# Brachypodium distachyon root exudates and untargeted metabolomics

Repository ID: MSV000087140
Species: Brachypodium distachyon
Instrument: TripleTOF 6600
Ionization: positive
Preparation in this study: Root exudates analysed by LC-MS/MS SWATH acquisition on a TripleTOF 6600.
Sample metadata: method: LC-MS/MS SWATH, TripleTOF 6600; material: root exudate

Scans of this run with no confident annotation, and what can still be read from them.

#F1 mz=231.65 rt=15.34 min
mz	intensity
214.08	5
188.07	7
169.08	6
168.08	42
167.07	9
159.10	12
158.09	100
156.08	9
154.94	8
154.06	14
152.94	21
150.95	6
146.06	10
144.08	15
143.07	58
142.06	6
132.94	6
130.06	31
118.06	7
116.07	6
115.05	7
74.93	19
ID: Likely inorganic or metal-containing ion. This scan alone may not settle the call. Estimated probability 0.78.

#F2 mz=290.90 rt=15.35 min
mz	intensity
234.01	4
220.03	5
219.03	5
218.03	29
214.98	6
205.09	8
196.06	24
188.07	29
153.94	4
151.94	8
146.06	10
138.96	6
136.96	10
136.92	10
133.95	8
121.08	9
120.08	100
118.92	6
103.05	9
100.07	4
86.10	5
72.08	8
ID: Likely inorganic or metal-containing ion. This scan alone may not settle the call. Estimated probability 0.78.

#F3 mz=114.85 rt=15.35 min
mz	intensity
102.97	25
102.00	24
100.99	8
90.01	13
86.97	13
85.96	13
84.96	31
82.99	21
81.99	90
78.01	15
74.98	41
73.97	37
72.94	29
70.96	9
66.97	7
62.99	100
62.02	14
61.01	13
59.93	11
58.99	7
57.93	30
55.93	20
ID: Likely inorganic or metal-containing ion. This scan alone may not settle the call. Estimated probability 0.78.

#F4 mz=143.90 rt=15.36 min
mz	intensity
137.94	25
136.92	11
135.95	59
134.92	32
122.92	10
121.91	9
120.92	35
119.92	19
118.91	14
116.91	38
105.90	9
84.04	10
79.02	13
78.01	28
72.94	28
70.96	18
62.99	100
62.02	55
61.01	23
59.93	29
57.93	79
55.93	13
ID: Likely inorganic or metal-containing ion. Estimated probability 0.80.

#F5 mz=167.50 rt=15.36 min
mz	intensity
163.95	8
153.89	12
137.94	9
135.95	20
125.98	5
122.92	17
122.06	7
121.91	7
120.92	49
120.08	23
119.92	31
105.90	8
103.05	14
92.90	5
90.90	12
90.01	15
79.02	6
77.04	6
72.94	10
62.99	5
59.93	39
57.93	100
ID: Likely inorganic or metal-containing ion. Estimated probability 0.80.

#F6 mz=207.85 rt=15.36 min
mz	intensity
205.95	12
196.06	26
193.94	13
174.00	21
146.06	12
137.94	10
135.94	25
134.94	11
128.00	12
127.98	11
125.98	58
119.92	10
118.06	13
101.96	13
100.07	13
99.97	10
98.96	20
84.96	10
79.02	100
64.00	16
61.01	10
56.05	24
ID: Likely inorganic or metal-containing ion. Estimated probability 0.80.

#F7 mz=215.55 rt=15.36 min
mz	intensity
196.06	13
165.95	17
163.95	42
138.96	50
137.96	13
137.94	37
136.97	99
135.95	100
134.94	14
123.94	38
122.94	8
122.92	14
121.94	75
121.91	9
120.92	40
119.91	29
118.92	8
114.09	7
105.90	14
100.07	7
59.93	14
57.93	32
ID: Likely inorganic or metal-containing ion. Estimated probability 0.80.

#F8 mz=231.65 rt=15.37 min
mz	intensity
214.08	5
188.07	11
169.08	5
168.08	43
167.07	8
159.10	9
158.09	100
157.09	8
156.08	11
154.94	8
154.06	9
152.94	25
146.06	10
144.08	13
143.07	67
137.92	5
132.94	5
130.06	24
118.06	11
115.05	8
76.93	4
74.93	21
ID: Likely inorganic or metal-containing ion. This scan alone may not settle the call. Estimated probability 0.78.

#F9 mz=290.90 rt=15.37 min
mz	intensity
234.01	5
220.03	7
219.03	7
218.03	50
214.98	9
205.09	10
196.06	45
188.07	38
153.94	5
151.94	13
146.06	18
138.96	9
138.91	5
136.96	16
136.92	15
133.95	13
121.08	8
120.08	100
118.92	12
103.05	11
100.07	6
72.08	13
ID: Likely inorganic or metal-containing ion. This scan alone may not settle the call. Estimated probability 0.78.

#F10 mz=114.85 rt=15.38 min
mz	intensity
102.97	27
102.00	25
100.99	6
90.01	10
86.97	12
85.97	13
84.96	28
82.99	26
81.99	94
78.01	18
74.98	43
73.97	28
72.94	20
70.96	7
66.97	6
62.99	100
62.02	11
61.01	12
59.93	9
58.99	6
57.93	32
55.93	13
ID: Likely inorganic or metal-containing ion. Estimated probability 0.80.

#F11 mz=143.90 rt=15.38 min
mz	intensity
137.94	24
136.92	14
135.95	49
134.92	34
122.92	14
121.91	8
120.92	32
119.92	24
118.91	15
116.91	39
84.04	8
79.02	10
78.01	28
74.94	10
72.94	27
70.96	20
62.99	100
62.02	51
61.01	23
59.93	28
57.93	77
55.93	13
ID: Likely inorganic or metal-containing ion. Estimated probability 0.80.

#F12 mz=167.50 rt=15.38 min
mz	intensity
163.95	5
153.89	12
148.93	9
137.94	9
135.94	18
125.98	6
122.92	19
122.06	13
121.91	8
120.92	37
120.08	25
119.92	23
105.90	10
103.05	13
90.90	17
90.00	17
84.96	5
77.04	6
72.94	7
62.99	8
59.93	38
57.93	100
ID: Likely inorganic or metal-containing ion. Estimated probability 0.80.

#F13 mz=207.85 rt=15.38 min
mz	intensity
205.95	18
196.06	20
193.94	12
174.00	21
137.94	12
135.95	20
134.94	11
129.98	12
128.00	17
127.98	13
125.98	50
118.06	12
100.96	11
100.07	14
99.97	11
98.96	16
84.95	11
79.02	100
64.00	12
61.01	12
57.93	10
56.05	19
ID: Likely inorganic or metal-containing ion. Estimated probability 0.80.

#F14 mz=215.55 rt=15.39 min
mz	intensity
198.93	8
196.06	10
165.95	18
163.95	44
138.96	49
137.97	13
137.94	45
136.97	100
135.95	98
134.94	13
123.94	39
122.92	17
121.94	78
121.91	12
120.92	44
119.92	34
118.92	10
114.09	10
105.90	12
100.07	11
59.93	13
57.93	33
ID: Likely inorganic or metal-containing ion. Estimated probability 0.80.

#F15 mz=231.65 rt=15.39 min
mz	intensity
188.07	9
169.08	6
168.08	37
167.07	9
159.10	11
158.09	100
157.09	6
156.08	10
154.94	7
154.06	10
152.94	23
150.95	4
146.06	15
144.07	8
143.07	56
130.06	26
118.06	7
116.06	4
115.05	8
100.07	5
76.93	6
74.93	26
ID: Likely inorganic or metal-containing ion. This scan alone may not settle the call. Estimated probability 0.78.

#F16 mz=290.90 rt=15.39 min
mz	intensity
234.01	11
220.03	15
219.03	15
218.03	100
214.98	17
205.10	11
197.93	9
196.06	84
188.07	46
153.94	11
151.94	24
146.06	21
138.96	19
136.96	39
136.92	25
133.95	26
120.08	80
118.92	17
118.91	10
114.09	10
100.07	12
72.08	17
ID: Likely inorganic or metal-containing ion. Estimated probability 0.80.

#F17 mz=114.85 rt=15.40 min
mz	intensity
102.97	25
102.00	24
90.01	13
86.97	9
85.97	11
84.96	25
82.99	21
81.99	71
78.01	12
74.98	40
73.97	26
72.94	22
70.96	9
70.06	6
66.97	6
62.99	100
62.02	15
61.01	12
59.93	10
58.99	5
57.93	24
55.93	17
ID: Likely inorganic or metal-containing ion. This scan alone may not settle the call. Estimated probability 0.78.

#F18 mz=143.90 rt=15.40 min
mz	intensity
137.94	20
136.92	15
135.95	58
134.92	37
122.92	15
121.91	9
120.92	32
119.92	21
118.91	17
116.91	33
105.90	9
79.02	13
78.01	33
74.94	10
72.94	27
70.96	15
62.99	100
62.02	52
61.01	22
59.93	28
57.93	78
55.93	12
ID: Likely inorganic or metal-containing ion. Estimated probability 0.80.

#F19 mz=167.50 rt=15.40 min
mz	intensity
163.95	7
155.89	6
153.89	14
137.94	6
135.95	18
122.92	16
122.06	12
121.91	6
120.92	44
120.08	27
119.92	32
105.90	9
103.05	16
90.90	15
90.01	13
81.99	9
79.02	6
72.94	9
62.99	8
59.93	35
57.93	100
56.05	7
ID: Likely inorganic or metal-containing ion. Estimated probability 0.80.

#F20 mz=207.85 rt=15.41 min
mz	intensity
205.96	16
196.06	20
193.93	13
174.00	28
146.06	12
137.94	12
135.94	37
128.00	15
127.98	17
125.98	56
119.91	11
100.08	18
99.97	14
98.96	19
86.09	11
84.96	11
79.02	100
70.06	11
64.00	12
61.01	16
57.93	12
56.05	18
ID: Likely inorganic or metal-containing ion. Estimated probability 0.80.

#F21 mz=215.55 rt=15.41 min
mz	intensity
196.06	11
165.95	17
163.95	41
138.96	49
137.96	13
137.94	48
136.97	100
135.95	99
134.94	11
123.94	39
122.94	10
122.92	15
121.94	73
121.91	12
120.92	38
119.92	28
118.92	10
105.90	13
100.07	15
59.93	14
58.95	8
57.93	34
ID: Likely inorganic or metal-containing ion. Estimated probability 0.80.

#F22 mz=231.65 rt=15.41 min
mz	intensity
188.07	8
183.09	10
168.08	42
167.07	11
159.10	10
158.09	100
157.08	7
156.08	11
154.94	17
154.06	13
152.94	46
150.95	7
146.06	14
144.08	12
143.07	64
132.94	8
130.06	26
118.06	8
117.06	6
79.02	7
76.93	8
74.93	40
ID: Likely inorganic or metal-containing ion. This scan alone may not settle the call. Estimated probability 0.78.
